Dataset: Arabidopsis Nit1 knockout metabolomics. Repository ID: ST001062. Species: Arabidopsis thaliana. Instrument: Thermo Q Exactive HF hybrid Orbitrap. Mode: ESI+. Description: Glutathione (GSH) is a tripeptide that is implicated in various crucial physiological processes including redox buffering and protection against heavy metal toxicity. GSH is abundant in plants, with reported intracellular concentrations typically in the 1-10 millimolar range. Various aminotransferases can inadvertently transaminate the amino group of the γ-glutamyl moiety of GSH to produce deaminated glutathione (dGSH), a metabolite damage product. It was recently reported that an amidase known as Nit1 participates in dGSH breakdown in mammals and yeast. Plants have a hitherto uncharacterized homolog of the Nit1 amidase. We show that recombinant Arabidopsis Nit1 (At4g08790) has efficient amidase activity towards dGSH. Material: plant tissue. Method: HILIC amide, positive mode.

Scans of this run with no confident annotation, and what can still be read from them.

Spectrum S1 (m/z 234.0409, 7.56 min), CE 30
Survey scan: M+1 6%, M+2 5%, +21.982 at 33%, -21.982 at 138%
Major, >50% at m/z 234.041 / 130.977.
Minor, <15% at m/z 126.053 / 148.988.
Ion formula probably C6H13NNaO5S+. Confidence 0.65.
Structure candidates for C6H13NO5S [M+Na]+, most likely first: C[N+](C)(CCS(=O)(=O)O)CC(=O)[O-] (in silico) (0.15) | something else (0.85)
Annotated peaks: 126.053 C4H9NNaO2+ | 130.977 C2H4NaO3S+ | 234.041 C6H13NNaO5S+ precursor

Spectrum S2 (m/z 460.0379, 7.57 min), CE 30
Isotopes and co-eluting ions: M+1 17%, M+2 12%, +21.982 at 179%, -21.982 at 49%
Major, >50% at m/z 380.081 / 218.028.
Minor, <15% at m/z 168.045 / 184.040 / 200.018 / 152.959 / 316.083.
Likely Glucoraphanin, C[S+]([O-])CCCCC(=NOS(=O)(=O)O)SC1OC(CO)C(O)C(O)C1O (C12H23NO10S3, [M+Na]+). Confidence 0.82.
Structure candidates for C12H23NO10S3 [M+Na]+, most likely first: Glucoraphanin, C[S+]([O-])CCCCC(=NOS(=O)(=O)O)SC1OC(CO)C(O)C(O)C1O (0.82) | something else (0.18)
Annotated peaks: 380.081 C12H23NNaO7S2+ (SO3 lost)

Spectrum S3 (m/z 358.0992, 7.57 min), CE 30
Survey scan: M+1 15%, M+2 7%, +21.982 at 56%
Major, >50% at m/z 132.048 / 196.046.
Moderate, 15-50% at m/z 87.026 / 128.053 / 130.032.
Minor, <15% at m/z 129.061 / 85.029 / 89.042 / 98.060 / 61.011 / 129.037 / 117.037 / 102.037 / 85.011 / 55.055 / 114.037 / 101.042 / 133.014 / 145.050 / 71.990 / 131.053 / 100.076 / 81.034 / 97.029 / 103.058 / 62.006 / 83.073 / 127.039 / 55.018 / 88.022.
[M+H]+ of C12H23NO7S2; a weak lead is CS(=O)CCCCC(=NO)SC1OC(CO)C(O)C(O)C1O or something close to it. Likely class: Organooxygen compounds. Confidence 0.54.
Structure candidates for C12H23NO7S2 [M+H]+, most likely first: CS(=O)CCCCC(=NO)SC1OC(CO)C(O)C(O)C1O (0.40) | something else (0.60)
Annotated peaks: 55.055 C4H7+ | 61.011 C2H5S+ | 71.990 C2H2NS+ | 85.011 C4H5S+ | 85.029 C4H5O2+ | 87.026 C4H7S+ | 89.042 C4H9S+ | 98.060 C5H8NO+ | 101.042 C5H9S+ | 102.037 C4H8NS+ | 114.037 C5H8NS+ | 117.037 C5H9OS+ | 128.053 C6H10NS+ | 129.037 C6H9OS+ | 130.032 C5H8NOS+ | 132.048 C5H10NOS+ | 145.050 C6H9O4+ | 196.046 C6H14NO2S2+

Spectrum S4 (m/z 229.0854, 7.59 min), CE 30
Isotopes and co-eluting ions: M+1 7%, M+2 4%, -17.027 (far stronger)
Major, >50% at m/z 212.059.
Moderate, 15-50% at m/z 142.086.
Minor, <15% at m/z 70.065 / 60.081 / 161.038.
Mass differences fit NH3 to 212.059. Small ions: 70.065 C4H8N+, 60.081 C3H10N+. Ranked ion formulas (unconfirmed): C6H17N2O5S+ (78% of fragment height); C8H14N4O2P+ (93% of fragment height).

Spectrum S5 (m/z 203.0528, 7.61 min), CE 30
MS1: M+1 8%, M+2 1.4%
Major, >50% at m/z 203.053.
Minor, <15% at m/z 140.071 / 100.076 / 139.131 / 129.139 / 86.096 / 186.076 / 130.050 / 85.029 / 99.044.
Small ions: 130.050 C5H8NO3+.

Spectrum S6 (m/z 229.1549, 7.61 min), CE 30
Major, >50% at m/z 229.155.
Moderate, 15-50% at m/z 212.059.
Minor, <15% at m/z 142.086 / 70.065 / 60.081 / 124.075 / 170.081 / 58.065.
Ion formula probably C11H21N2O3+. The spectrum may be mixed.

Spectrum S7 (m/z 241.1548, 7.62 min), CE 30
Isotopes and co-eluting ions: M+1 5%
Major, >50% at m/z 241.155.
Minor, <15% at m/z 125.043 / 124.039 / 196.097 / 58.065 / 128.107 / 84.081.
Ion formula probably C12H21N2O3+. Confidence 0.57.
Annotated peaks: 58.065 C3H8N+ | 84.081 C5H10N+ | 124.039 C6H6NO2+ | 128.107 C7H14NO+ | 196.097 C10H14NO3+ (C2H7N lost) | 241.155 C12H21N2O3+ precursor

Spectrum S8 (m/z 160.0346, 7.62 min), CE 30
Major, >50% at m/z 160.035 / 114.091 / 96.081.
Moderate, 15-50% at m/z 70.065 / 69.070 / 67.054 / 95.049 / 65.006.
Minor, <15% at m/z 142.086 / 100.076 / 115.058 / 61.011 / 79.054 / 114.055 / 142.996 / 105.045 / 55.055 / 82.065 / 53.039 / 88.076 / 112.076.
No confident match or formula. The spectrum may be mixed.

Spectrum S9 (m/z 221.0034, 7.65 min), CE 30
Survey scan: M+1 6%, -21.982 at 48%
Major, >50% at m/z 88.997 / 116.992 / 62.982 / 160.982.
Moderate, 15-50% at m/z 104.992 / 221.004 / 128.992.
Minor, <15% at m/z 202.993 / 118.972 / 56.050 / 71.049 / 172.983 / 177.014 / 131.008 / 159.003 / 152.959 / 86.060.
Mass differences fit H2O to 202.993, C2H4O2 to 160.982.

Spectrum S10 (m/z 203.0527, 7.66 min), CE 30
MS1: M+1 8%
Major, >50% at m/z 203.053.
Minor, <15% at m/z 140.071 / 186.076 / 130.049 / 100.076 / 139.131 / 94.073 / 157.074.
Ion formula probably C6H12NaO6+. This scan alone may not settle the call.

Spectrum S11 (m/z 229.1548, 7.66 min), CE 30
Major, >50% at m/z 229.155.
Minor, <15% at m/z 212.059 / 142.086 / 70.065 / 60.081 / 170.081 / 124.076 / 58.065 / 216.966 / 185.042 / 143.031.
Ion formula probably C11H21N2O3+. Confidence 0.88. The spectrum may be mixed.
Structure candidates for C11H20N2O3 [M]+, most likely first: Tmap, CC(C(=O)N1CCCC1C(=O)[O-])[N+](C)(C)C (0.10) | something else (0.90)
Annotated peaks: 58.065 C3H8N+ | 60.081 C3H10N+ | 70.065 C4H8N+ | 124.076 C7H10NO+ | 142.086 C7H12NO2+ (C4H9NO lost) | 170.081 C8H12NO3+ (C3H9N lost) | 229.155 C11H21N2O3+ precursor

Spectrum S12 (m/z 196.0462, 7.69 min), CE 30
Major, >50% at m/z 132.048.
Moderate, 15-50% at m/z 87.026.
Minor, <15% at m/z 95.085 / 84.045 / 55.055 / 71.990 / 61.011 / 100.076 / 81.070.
Ion formula probably C6H14NO2S2+. Confidence 0.57. The spectrum may be mixed.
Annotated peaks: 55.055 C4H7+ | 61.011 C2H5S+ | 71.990 C2H2NS+ | 81.070 C6H9+ | 84.045 C4H6NO+ | 87.026 C4H7S+ | 100.076 C5H10NO+ (CH4OS2 lost) | 132.048 C5H10NOS+ (CH4OS lost)

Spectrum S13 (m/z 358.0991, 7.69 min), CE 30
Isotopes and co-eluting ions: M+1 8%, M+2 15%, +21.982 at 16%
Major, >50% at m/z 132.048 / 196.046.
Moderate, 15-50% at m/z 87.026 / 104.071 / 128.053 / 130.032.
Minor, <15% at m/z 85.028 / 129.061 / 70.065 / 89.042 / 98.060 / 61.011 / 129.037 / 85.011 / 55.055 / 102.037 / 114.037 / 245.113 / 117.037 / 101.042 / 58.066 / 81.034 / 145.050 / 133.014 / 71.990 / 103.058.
[M+H]+ of C12H23NO7S2; a weak lead is CS(=O)CCCCC(=NO)SC1OC(CO)C(O)C(O)C1O or something close to it. Confidence 0.53.
Structure candidates for C12H23NO7S2 [M+H]+, most likely first: CS(=O)CCCCC(=NO)SC1OC(CO)C(O)C(O)C1O (0.40) | something else (0.60)
Annotated peaks: 55.055 C4H7+ | 58.066 C3H8N+ | 61.011 C2H5S+ | 70.065 C4H8N+ | 85.011 C4H5S+ | 85.028 C4H5O2+ | 87.026 C4H7S+ | 89.042 C4H9S+ | 98.060 C5H8NO+ | 101.042 C5H9S+ | 102.037 C4H8NS+ | 104.071 C4H10NO2+ | 114.037 C5H8NS+ | 117.037 C5H9OS+ | 128.053 C6H10NS+ | 129.037 C6H9OS+ | 130.032 C5H8NOS+ | 132.048 C5H10NOS+ | 196.046 C6H14NO2S2+

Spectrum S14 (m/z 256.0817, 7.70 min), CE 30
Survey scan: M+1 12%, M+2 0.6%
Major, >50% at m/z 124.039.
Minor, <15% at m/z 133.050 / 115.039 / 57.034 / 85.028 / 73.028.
Likely ribosylnicotinic acid, O=C([O-])c1ccc[n+](C2OC(CO)C(O)C2O)c1 (C11H14NO6, [M]+). Confidence 0.83.
Structure candidates for C11H13NO6 [M]+, most likely first: ribosylnicotinic acid, O=C([O-])c1ccc[n+](C2OC(CO)C(O)C2O)c1 (0.83) | something else (0.17)
Annotated peaks: 124.039 C6H6NO2+ from *[n+]1cccc(C(=O)[O-])c1 | 133.050 C5H9O4+ from *C1OC(CO)C(O)C1O

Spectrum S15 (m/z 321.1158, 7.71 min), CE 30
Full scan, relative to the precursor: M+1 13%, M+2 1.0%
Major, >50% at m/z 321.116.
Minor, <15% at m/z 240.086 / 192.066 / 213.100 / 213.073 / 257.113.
Ion formula C11H22NaO9+; adduct and structure open. Another ion of the same compound would help confirm this.

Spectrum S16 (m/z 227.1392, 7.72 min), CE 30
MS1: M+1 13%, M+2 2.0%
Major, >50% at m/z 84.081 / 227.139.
Likely formula C11H18N2O3 ([M+H]+, ion C11H19N2O3+). This scan alone may not settle the call. Confidence 0.92.
Structure candidates for C11H18N2O3 [M+H]+, most likely first: 1-(2-pyrrolidin-1-ylacetyl)pyrrolidine-2-carboxylic acid, O=C(O)C1CCCN1C(=O)CN1CCCC1 (0.07) | 1-(piperidine-2-carbonyl)pyrrolidine-2-carboxylic acid, O=C(O)C1CCCN1C(=O)C1CCCCN1 (0.04) | CN1CCCC1C(=O)N1CCCC1C(=O)O (in silico) (0.03) | something else (0.86)
Annotated peaks: 84.081 C5H10N+ | 227.139 C11H19N2O3+ precursor
